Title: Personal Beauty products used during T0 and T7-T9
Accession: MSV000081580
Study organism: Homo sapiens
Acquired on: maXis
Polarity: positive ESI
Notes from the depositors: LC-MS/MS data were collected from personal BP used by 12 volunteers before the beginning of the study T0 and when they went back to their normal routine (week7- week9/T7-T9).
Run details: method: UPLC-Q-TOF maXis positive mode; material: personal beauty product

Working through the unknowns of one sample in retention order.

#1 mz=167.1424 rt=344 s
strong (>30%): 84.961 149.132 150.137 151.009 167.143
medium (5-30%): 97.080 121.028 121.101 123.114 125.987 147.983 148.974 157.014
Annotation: Ion formula probably C11H19O+.

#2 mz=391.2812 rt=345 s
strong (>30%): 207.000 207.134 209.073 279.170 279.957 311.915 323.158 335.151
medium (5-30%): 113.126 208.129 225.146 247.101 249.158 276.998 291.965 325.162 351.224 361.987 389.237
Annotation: The ion is C22H40NaO4+. Another ion of the same compound would help confirm this. Much of the strong signal is not assigned to this ion.

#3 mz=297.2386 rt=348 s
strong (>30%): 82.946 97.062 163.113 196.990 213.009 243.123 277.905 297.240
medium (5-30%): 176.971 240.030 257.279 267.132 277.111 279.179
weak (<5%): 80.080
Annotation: Ion formula probably C16H34NaO3+. Another ion of the same compound would help confirm this. Much of the strong signal is not assigned to this ion.

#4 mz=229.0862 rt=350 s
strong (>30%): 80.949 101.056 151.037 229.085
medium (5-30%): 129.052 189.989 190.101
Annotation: Ion formula probably C14H13O3+. This scan alone may not settle the call.

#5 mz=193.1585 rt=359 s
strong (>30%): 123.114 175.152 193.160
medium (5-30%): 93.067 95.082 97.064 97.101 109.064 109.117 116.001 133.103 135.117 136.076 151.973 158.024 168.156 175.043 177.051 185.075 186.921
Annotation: The ion is C13H21O+. Much of the strong signal is not assigned to this ion.

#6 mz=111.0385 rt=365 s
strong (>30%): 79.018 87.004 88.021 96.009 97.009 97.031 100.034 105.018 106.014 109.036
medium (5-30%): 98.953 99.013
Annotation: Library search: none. Formula: undetermined.

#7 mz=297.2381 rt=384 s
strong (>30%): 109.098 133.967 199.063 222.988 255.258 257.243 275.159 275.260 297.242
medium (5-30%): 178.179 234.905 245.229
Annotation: Ion formula probably C16H34NaO3+. Another ion of the same compound would help confirm this.

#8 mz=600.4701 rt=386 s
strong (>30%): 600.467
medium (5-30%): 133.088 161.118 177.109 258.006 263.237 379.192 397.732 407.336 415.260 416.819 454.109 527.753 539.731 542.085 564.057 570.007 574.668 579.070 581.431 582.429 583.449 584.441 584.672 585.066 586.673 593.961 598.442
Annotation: The ion is C30H66NO10+. This scan alone may not settle the call. Much of the strong signal is not assigned to this ion.

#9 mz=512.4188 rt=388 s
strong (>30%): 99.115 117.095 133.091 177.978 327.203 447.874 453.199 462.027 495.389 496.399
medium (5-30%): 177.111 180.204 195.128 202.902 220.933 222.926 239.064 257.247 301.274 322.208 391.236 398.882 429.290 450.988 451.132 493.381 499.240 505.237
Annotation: The ion is C26H58NO8+. This scan alone may not settle the call. Much of the strong signal is not assigned to this ion.

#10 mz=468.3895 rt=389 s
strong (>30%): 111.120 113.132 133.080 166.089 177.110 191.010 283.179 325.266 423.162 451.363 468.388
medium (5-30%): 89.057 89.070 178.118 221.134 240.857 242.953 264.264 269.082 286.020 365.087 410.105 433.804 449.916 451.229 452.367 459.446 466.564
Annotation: Ion formula probably C24H54NO7+. This scan alone may not settle the call. Much of the strong signal is not assigned to this ion.

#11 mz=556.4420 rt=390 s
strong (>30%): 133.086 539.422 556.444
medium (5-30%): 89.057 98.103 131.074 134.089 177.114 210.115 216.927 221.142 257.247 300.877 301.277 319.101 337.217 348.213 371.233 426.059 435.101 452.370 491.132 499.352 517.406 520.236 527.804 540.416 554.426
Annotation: Ion formula probably C28H62NO9+.

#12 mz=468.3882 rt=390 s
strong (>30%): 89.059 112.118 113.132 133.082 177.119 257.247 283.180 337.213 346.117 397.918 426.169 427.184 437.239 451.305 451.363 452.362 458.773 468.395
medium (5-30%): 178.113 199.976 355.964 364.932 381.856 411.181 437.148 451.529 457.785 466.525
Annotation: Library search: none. Formula: undetermined. Mass differences fit NH3 to 451.363.

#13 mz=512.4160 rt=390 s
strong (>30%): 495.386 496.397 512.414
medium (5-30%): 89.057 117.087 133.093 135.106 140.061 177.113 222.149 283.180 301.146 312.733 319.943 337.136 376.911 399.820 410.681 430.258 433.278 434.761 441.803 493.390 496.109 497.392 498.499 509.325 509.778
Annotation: Ion formula probably C26H58NO8+. This scan alone may not settle the call. Much of the strong signal is not assigned to this ion.

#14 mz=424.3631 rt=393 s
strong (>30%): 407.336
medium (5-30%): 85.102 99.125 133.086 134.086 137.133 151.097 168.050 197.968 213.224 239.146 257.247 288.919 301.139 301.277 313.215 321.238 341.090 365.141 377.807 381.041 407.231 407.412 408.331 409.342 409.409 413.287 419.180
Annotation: [M+NH4]+ of C22H46O6; probably Laureth-5, CCCCCCCCCCCCOCCOCCOCCOCCOCCO or a near isomer. Estimated probability 0.80.
Candidates for C22H46O6 [M+NH4]+, with the chance of each: Laureth-5, CCCCCCCCCCCCOCCOCCOCCOCCOCCO, p=80% | none of these, p=20%

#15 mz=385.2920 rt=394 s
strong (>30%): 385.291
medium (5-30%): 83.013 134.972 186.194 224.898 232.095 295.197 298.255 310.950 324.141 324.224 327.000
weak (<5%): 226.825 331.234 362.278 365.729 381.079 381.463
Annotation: Ion formula probably C20H42NaO5+. Another ion of the same compound would help confirm this.
